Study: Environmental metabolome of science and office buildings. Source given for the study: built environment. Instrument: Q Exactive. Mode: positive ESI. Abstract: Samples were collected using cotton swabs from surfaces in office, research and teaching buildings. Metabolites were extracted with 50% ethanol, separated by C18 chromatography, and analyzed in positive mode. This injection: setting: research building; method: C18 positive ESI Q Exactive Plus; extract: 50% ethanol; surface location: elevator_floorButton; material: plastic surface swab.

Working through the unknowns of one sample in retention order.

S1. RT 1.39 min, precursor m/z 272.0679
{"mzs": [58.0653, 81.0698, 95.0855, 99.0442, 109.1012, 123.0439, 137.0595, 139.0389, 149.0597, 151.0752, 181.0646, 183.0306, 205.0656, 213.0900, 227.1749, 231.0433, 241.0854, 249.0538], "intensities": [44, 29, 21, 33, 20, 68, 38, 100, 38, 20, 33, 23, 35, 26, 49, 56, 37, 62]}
Tentative composition C16H11NNaO2+. Another ion of the same compound would help confirm this.

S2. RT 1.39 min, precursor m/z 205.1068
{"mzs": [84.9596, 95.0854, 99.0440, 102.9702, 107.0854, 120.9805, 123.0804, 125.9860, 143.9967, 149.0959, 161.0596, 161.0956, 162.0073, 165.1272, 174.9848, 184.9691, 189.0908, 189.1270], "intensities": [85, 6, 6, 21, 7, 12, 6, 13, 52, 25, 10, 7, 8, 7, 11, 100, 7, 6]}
Ion formula C9H17O5+; adduct and structure open. This scan alone may not settle the call. Much of the strong signal is not assigned to this ion.

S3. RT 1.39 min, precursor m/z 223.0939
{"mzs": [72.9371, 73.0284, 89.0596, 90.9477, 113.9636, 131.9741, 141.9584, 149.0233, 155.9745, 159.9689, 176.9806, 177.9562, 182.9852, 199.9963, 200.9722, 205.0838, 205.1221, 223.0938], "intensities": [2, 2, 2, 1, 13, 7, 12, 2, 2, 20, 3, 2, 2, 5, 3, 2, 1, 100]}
Tentative composition C10H16NaO4+. Another ion of the same compound would help confirm this.
